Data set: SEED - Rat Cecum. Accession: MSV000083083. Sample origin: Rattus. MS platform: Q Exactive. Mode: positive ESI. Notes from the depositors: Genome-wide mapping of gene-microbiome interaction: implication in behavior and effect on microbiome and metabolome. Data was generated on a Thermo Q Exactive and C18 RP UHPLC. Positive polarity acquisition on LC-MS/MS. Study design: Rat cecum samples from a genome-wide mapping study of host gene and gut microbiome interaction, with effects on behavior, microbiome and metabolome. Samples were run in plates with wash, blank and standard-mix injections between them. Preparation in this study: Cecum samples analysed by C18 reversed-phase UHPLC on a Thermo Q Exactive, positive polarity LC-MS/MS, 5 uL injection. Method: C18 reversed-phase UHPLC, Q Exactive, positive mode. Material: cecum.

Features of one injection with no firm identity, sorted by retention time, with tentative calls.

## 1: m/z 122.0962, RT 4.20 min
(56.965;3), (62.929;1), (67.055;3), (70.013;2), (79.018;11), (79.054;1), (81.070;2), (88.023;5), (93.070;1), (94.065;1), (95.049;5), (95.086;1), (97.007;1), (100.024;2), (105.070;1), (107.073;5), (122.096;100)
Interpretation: Ion C8H12N+, likely [M+H]+ of C8H11N; structure open.

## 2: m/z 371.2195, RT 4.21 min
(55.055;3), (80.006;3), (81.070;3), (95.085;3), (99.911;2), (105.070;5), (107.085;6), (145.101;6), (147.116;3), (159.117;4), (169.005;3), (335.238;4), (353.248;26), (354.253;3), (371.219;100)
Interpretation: By mass alone: 159.117 C12H15+, 147.116 C11H15+, 145.101 C11H13+, 107.085 C8H11+, 105.070 C8H9+, 95.085 C7H11+, 81.070 C6H9+, 55.055 C4H7+.

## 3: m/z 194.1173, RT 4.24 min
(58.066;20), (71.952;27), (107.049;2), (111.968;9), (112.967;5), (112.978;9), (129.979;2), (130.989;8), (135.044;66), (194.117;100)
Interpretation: Ion C11H16NO2+, likely [M]+ of C11H16NO2; structure open. Estimated probability 0.81.
Ranked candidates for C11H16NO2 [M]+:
(4-carboxyphenyl)methyl-trimethylazanium, C[N+](C)(C)Cc1ccc(C(=O)O)cc1: 0.48
(3-carboxyphenyl)methyl-trimethylazanium, C[N+](C)(C)Cc1cccc(C(=O)O)c1: 0.03
something else: 0.49
Fragment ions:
194.117 C11H16NO2+ (precursor)
135.044 C8H7O2+ (C3H9N lost)
58.066 C3H8N+ (C8H8O2 lost)

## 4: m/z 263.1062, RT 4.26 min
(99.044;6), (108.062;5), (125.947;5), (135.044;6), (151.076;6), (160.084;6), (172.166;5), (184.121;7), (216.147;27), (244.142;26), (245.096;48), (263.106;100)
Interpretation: Ion formula probably C18H15O2+.

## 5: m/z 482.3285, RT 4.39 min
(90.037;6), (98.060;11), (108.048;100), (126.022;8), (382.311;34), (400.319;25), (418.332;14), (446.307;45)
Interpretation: Tentatively CC(CCC(=O)NCCS(C)=O)C1CCC2C3C(O)CC4CC(O)CCC4(C)C3CCC12C or a related isomer (C27H47NO4S, [M+H]+). Likely class: Steroids and steroid derivatives. Estimated probability 0.50.
Ranked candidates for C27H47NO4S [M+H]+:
CC(CCC(=O)NCCS(C)=O)C1CCC2C3C(O)CC4CC(O)CCC4(C)C3CCC12C: 0.20
CC(CCC(=O)NCCS(C)=O)C1CCC2C3CCC4CC(O)CCC4(C)C3CC(O)C12C: 0.15
CC(CCC(=O)NCCS(C)=O)C1CCC2C3CC(O)C4CC(O)CCC4(C)C3CCC12C (in silico): 0.04
something else: 0.61
Fragment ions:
446.307 C27H44NO2S+ (2 H2O lost)
418.332 C26H44NO3+ (CH4OS lost)
382.311 C26H40NO+ (CH8O3S lost)
126.022 C2H8NO3S+
108.048 C3H10NOS+
98.060 C5H8NO+
90.037 C3H8NS+

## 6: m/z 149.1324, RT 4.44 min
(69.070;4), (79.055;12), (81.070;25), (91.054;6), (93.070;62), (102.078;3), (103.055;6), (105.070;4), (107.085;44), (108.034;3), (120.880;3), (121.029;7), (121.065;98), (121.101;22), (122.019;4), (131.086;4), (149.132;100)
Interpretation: The ion is C11H17+. Estimated probability 1.00.
Fragment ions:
149.132 C11H17+ (precursor)
121.101 C9H13+ (C2H4 lost)
107.085 C8H11+ (C3H6 lost)
93.070 C7H9+ (C4H8 lost)
91.054 C7H7+ (C4H10 lost)
81.070 C6H9+ (C5H8 lost)
79.055 C6H7+ (C5H10 lost)

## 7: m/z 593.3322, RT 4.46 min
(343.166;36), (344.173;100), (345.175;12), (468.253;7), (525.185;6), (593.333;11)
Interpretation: Ion C33H45N4O6+, likely [M+H]+ of C33H44N4O6; structure open. Likely class: Tetrapyrroles and derivatives. Estimated probability 0.73.
Ranked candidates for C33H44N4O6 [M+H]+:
CCC1=C(C)C(Cc2[nH]c(C=C3N=C(CC4NC(=O)C(C)C4CC)C(C)=C3CCC(=O)O)c(CCC(=O)O)c2C)NC1=O (in silico): 0.16
something else: 0.84
Fragment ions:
593.333 C33H45N4O6+ (precursor)
468.253 C31H34NO3+ (C2H11N3O3 lost)
344.173 C19H24N2O4+•
343.166 C19H23N2O4+

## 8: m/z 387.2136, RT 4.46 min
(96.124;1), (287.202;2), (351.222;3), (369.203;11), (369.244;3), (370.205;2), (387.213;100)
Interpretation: The ion is C21H32NaO5+. A better scan would help confirm this. Estimated probability 0.92.
Fragment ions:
387.213 C21H32NaO5+ (precursor)
369.203 C21H30NaO4+ (H2O lost)

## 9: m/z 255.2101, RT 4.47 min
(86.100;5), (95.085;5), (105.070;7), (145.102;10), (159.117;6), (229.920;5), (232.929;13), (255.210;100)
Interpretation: Ion formula probably C19H27+. Estimated probability 0.72.
Fragment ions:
255.210 C19H27+ (precursor)
159.117 C12H15+ (C7H12 lost)
145.102 C11H13+ (C8H14 lost)
105.070 C8H9+ (C11H18 lost)
95.085 C7H11+ (C12H16 lost)

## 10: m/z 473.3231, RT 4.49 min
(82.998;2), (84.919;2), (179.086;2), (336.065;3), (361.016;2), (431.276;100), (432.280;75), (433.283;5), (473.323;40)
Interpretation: Tentatively CC(C)OC(=O)CCC(C)C1CCC2C3C(O)CC4CC(O)CCC4(C)C3CC(O)C12C or a related isomer (C27H46O5, [M+Na]+). Estimated probability 0.51.
Ranked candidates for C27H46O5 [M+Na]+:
CC(C)OC(=O)CCC(C)C1CCC2C3C(O)CC4CC(O)CCC4(C)C3CC(O)C12C: 0.21
CC(C)OC(=O)CCC(C)C1CCC2C3C(O)C(O)C4CC(O)CCC4(C)C3CCC12C: 0.20
CC(C)OC1CC2CC(O)CCC2(C)C2CC(O)C3(C)C(C(C)CCC(=O)O)CCC3C12: 0.04
something else: 0.55
Fragment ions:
473.323 C27H46NaO5+ (precursor)
431.276 C24H40NaO5+ (C3H6 lost)

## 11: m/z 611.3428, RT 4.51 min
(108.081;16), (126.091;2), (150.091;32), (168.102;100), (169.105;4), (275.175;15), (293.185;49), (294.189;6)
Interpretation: Ion formula probably C33H47N4O7+. Likely class: Tetrapyrroles and derivatives. A better scan would help confirm this. Estimated probability 0.83.
Fragment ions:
293.185 C16H25N2O3+
275.175 C16H23N2O2+
168.102 C9H14NO2+
150.091 C9H12NO+
108.081 C7H10N+

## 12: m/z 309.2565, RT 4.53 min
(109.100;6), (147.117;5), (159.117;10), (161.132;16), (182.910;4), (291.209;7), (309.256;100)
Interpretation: Ion formula probably C23H33+. A better scan would help confirm this. Estimated probability 0.82.
Fragment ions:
309.256 C23H33+ (precursor)
161.132 C12H17+ (C11H16 lost)
159.117 C12H15+ (C11H18 lost)
147.117 C11H15+ (C12H18 lost)
109.100 C8H13+

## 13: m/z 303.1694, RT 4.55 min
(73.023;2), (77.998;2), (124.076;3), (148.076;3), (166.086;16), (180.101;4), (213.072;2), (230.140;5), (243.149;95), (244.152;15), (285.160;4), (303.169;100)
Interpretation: Tentatively CCC1=C(C)C(=O)NC1=Cc1[nH]c(C)c(CCC(=O)O)c1C or a related isomer (C17H22N2O3, [M+H]+). Likely class: Tetrapyrroles and derivatives. Estimated probability 0.52.
Ranked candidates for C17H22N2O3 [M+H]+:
CCC1=C(C)C(=O)NC1=Cc1[nH]c(C)c(CCC(=O)O)c1C: 0.29
CCC1=C(CC)C(=Cc2[nH]cc(CCC(=O)O)c2C)NC1=O: 0.05
CCC1=C(C)C(=O)NC1=Cc1cc(C)c(CCCC(=O)O)[nH]1: 0.04
something else: 0.62
Fragment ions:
303.169 C17H23N2O3+ (precursor)
285.160 C17H21N2O2+ (H2O lost)
243.149 C15H19N2O+ (C2H4O2 lost)
180.101 C10H14NO2+ (C7H9NO lost)
166.086 C9H12NO2+ (C8H11NO lost)

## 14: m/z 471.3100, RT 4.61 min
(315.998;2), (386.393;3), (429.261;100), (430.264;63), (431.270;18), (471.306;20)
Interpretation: The ion is C29H43O5+. A better scan would help confirm this.

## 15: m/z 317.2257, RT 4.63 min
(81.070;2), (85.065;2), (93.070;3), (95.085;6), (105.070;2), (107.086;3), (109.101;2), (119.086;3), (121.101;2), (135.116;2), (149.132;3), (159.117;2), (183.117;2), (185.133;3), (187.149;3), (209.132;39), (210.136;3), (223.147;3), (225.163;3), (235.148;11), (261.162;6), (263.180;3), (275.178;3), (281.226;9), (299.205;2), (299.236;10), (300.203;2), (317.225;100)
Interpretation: Ion formula probably C24H29+. May be an in-source fragment. Estimated probability 0.72.
Fragment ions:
317.225 C24H29+ (precursor)
263.180 C20H23+ (C4H6 lost)
235.148 C18H19+ (C6H10 lost)
225.163 C17H21+ (C7H8 lost)
223.147 C17H19+ (C7H10 lost)
209.132 C16H17+ (C8H12 lost)
187.149 C14H19+ (C10H10 lost)
185.133 C14H17+ (C10H12 lost)
183.117 C14H15+ (C10H14 lost)
159.117 C12H15+ (C12H14 lost)
149.132 C11H17+ (C13H12 lost)
135.116 C10H15+ (C14H14 lost)
121.101 C9H13+ (C15H16 lost)
119.086 C9H11+ (C15H18 lost)
109.101 C8H13+
107.086 C8H11+
105.070 C8H9+
95.085 C7H11+
93.070 C7H9+
81.070 C6H9+

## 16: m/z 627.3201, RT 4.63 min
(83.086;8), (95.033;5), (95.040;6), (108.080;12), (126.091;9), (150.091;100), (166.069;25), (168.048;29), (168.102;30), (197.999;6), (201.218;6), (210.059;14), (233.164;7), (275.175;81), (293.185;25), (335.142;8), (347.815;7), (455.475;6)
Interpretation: Ion C33H47N4O6S+, likely [M+H]+ of C33H46N4O6S; structure open. Estimated probability 0.80.
Fragment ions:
293.185 C16H25N2O3+
275.175 C16H23N2O2+
233.164 C14H21N2O+
210.059 C10H12NO2S+
168.102 C9H14NO2+
168.048 C8H10NOS+
166.069 C9H12NS+
150.091 C9H12NO+
126.091 C7H12NO+
108.080 C7H10N+
95.033 C2H7O4+
83.086 C6H11+

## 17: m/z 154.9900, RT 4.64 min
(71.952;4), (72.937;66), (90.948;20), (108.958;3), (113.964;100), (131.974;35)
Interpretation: Likely inorganic or metal-containing ion. Estimated probability 0.80.

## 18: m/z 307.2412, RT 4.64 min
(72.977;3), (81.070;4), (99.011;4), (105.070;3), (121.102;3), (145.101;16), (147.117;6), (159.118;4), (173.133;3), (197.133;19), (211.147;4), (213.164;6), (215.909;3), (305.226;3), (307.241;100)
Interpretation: Ion formula probably C23H31+. Estimated probability 0.56.
Fragment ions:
307.241 C23H31+ (precursor)
213.164 C16H21+ (C7H10 lost)
211.147 C16H19+ (C7H12 lost)
197.133 C15H17+ (C8H14 lost)
173.133 C13H17+ (C10H14 lost)
147.117 C11H15+ (C12H16 lost)
145.101 C11H13+ (C12H18 lost)
121.102 C9H13+ (C14H18 lost)
105.070 C8H9+
81.070 C6H9+

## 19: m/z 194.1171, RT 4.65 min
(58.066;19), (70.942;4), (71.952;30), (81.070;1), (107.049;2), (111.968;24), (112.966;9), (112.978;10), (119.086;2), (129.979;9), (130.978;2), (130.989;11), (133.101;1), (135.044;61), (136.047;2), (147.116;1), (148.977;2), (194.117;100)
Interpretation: Ion C11H16NO2+, likely [M]+ of C11H16NO2; structure open.
